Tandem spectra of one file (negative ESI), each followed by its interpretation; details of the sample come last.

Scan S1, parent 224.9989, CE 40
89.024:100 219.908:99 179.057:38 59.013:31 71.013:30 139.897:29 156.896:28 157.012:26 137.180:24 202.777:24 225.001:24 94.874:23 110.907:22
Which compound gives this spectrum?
No confident formula. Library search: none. The spectrum may be mixed. RT = 43 s

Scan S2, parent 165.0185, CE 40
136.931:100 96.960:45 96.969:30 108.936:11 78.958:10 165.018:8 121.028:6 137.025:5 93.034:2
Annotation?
Tentative composition C8H5O4-. Some main peaks are unassigned, so the spectrum may be mixed. The spectrum may be mixed. RT = 46 s

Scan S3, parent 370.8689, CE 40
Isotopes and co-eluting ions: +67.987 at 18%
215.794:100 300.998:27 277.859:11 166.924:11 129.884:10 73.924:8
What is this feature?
Reads as inorganic or metal-containing ion. (p = 0.65). RT = 46 s

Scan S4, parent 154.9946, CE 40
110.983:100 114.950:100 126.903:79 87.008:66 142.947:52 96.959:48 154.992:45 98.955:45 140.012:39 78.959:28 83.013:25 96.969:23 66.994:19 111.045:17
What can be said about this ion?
No confident formula. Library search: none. The spectrum may be mixed. RT = 49 s

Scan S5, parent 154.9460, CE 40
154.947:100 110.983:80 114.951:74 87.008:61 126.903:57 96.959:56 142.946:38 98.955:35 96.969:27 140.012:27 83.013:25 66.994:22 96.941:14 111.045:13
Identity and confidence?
No confident formula. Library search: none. The spectrum may be mixed. RT = 51 s

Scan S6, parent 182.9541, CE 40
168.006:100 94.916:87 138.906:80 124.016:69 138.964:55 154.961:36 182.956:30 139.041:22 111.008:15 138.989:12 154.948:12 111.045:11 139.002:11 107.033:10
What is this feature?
Losses from the precursor: CO2 to 138.964. No confident formula. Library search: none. The spectrum may be mixed. RT = 53 s

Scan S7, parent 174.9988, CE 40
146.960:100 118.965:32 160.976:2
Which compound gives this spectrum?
Reads as inorganic or metal-containing ion. (p = 0.80) The spectrum may be mixed. RT = 53 s

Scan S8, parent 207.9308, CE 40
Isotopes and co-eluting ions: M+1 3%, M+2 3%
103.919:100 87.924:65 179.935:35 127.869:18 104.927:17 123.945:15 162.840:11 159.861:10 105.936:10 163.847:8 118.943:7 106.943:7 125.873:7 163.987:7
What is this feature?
Reads as inorganic or metal-containing ion. (p = 0.80). RT = 55 s

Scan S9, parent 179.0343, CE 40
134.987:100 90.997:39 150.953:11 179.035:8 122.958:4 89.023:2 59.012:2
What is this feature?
Tentative composition C9H7O4-. The call may need more than this one scan. Some main peaks are unassigned, so the spectrum may be mixed. The spectrum may be mixed. RT = 57 s

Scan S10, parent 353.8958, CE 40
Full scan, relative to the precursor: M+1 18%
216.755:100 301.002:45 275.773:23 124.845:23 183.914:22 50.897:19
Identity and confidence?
Reads as inorganic or metal-containing ion. (p = 0.65). RT = 59 s

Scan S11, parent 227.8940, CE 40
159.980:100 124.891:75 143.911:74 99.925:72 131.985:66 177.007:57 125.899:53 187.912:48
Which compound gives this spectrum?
Reads as inorganic or metal-containing ion. (p = 0.80). RT = 60 s

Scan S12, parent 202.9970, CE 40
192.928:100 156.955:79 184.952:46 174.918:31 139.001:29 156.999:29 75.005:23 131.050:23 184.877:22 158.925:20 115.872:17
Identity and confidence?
Reads as inorganic or metal-containing ion. (p = 0.80) The spectrum may be mixed. RT = 60 s

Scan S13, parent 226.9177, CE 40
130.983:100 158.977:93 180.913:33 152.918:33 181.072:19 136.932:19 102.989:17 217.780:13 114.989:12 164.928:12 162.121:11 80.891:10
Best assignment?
Reads as inorganic or metal-containing ion. (p = 0.80) The spectrum may be mixed. RT = 61 s

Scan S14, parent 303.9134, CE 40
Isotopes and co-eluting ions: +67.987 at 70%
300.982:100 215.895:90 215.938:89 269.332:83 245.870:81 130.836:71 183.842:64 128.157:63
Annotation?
Reads as inorganic or metal-containing ion. (p = 0.65). RT = 61 s

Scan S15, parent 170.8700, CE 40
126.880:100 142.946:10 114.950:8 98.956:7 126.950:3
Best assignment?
Reads as inorganic or metal-containing ion. (p = 0.80) The spectrum may be mixed. RT = 65 s

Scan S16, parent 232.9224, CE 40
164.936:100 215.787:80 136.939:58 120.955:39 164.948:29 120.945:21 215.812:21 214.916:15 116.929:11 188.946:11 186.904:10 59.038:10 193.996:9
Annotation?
Reads as inorganic or metal-containing ion. (p = 0.80) The spectrum may be mixed. RT = 66 s

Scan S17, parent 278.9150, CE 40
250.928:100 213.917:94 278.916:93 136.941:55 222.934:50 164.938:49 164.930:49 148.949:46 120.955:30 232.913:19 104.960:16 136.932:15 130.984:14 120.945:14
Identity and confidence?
Reads as inorganic or metal-containing ion. (p = 0.80) The spectrum may be mixed. RT = 67 s

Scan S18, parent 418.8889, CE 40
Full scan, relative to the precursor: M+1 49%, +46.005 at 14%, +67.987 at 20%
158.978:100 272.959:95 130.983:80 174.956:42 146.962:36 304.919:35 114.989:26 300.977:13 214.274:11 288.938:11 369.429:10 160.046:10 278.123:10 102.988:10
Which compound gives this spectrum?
Reads as inorganic or metal-containing ion. (p = 0.80). RT = 67 s

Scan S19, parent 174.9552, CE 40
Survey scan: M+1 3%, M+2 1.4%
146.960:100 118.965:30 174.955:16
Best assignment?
Reads as inorganic or metal-containing ion. (p = 0.80). RT = 67 s

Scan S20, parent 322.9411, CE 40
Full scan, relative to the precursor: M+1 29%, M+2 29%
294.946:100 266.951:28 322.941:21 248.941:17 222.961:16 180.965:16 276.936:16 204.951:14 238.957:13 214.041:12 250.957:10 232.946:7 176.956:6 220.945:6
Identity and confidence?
Reads as inorganic or metal-containing ion. (p = 0.80). RT = 67 s

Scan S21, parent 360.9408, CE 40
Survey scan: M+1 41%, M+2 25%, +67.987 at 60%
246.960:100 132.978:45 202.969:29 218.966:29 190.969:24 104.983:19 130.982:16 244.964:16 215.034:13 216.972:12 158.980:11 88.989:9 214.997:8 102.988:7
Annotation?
Reads as inorganic or metal-containing ion. (p = 0.80). RT = 67 s

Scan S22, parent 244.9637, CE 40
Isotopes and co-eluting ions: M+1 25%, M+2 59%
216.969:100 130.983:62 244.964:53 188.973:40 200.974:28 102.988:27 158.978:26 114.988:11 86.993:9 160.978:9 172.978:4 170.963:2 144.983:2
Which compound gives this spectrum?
Reads as inorganic or metal-containing ion. (p = 0.80). RT = 68 s

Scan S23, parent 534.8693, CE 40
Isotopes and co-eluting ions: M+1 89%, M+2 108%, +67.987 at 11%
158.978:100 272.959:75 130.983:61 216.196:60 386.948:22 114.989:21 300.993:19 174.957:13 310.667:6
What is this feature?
Reads as inorganic or metal-containing ion. (p = 0.80). RT = 68 s

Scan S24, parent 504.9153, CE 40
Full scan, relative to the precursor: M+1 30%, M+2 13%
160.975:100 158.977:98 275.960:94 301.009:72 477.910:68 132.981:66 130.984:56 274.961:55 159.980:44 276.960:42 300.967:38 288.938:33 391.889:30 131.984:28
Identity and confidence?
Reads as inorganic or metal-containing ion. (p = 0.80). RT = 69 s

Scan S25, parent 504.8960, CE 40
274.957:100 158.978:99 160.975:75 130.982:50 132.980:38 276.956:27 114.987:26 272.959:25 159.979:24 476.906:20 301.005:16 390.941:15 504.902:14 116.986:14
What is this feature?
Reads as inorganic or metal-containing ion. (p = 0.80) The spectrum may be mixed. RT = 69 s

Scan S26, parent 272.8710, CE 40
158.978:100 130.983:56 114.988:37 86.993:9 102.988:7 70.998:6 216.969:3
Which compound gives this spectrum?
Reads as inorganic or metal-containing ion. (p = 0.80) The spectrum may be mixed. RT = 69 s

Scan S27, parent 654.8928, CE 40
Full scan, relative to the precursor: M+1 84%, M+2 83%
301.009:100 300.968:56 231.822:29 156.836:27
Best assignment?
Reads as inorganic or metal-containing ion. (p = 0.65). RT = 70 s

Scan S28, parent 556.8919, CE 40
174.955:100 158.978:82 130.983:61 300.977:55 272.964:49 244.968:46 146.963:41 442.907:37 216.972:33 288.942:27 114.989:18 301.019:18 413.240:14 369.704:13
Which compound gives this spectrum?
Reads as inorganic or metal-containing ion. (p = 0.65). RT = 70 s

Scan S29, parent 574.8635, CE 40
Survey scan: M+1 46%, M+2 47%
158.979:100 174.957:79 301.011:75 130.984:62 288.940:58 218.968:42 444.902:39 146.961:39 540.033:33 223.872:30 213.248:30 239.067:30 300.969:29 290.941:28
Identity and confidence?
Reads as inorganic or metal-containing ion. (p = 0.65). RT = 71 s

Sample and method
Organism: Triticum aestivum
Acquired on: Thermo Q Exactive HF-X Orbitrap
Study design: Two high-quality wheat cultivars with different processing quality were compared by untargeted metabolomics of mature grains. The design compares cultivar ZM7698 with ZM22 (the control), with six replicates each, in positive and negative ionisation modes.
Extract: 80% methanol
Strain: Zhoumai 22
Material: grain
Method: negative polarity, C18
Sample: sample source: wheat grains
Study: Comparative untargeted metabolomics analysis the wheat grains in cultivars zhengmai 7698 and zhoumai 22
